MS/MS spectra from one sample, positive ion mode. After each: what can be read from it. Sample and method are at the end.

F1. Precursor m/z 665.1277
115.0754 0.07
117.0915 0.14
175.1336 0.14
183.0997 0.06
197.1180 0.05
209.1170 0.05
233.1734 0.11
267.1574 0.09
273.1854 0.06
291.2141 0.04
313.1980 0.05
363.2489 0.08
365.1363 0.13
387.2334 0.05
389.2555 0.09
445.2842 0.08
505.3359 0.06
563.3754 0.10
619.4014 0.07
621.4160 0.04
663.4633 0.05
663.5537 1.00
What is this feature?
Fragments with one fitting formula: 117.0915 C6H13O2+, 115.0754 C6H11O2+. No confident formula. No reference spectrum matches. Retention time: 12.0 min.

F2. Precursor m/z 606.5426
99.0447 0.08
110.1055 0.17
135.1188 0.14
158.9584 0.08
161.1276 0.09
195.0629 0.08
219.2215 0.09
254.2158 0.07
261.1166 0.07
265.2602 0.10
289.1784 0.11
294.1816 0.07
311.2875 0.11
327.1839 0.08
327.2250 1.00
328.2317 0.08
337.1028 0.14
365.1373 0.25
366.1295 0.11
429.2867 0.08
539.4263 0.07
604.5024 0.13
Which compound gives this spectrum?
Tentative composition C38H72NO4+. A better scan would help confirm this. Much of the strong signal is not assigned to this ion. Retention time: 11.9 min.

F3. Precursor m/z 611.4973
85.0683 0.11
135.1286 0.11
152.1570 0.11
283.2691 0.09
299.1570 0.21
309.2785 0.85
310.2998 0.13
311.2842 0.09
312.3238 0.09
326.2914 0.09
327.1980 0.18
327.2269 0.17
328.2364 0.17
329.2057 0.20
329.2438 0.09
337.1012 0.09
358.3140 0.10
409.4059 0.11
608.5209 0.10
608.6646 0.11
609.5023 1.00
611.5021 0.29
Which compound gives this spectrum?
Tentative composition C38H68NaO4+. A better scan would help confirm this. Retention time: 12.5 min.

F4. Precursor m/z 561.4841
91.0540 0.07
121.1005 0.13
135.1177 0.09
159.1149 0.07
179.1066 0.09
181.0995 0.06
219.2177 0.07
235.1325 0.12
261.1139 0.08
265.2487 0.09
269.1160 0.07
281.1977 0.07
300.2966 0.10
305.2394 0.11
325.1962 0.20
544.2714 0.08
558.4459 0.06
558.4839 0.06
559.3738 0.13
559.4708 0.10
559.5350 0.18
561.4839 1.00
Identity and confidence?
Composition C34H66NaO4+; not identified further. This ion alone may not settle the call. Retention time: 11.7 min.

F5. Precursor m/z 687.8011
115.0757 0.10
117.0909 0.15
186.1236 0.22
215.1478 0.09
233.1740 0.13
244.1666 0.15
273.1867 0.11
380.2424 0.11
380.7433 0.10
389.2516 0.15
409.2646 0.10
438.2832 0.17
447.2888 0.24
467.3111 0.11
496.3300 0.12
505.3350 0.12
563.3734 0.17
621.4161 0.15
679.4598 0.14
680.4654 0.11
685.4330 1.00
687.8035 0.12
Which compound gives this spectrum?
Fragments with one fitting formula: 117.0909 C6H13O2+, 115.0757 C6H11O2+. No confident formula. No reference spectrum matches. Retention time: 12.7 min.

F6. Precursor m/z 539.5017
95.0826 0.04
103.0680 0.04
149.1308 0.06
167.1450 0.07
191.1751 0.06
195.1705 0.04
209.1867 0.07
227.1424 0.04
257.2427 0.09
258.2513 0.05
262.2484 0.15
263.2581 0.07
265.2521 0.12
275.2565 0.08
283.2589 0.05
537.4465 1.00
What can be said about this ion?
Tentative composition C34H67O4+. Much of the strong signal is not assigned to this ion. Retention time: 11.7 min.

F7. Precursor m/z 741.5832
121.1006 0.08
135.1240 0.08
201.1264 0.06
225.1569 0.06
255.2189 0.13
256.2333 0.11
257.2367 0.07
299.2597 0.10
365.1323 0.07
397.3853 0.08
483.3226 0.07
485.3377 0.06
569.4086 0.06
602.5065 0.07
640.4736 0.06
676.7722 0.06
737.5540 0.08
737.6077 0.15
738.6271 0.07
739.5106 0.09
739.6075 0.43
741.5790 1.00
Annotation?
Fragments with one fitting formula: 121.1006 C9H13+. No confident formula. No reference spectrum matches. Retention time: 12.2 min.

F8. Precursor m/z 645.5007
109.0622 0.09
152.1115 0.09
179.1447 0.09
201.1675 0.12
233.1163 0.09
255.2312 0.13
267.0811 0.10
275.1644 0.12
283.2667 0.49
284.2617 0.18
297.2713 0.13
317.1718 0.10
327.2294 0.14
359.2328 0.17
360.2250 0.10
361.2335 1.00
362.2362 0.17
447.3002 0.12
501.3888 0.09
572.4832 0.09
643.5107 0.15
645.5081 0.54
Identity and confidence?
No confident formula. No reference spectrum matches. Retention time: 12.1 min.

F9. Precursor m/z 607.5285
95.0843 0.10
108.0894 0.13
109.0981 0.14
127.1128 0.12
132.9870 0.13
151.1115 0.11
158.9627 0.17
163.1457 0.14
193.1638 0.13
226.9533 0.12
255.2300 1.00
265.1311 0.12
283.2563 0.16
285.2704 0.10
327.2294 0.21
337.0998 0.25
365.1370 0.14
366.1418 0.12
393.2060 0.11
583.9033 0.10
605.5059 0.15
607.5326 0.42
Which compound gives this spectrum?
Fragments with one fitting formula: 151.1115 C10H15O+. No confident formula. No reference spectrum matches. Retention time: 12.6 min.

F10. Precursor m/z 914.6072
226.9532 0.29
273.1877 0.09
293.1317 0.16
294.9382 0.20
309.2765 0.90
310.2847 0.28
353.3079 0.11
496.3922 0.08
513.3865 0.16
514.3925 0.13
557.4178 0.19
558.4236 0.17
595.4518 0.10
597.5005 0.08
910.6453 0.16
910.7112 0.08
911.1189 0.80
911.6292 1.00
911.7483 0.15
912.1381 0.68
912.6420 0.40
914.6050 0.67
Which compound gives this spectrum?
No confident formula. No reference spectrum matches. Retention time: 13.1 min.

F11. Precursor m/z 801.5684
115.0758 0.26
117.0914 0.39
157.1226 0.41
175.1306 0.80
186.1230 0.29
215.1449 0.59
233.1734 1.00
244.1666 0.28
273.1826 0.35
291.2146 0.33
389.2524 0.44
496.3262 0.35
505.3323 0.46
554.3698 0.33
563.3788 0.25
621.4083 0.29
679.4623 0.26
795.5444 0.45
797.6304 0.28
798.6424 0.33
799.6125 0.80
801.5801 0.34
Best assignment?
Fragments with one fitting formula: 157.1226 C9H17O2+, 117.0914 C6H13O2+, 115.0758 C6H11O2+. No confident formula. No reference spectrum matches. Retention time: 12.5 min.

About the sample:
Sample origin: Homo sapiens
Acquired on: maXis
Study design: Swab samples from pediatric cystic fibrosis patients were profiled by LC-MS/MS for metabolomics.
Clinical group: pediatric cystic fibrosis
Method: maXis LC-MS/MS
Project: Pediatric CF samples
Accession: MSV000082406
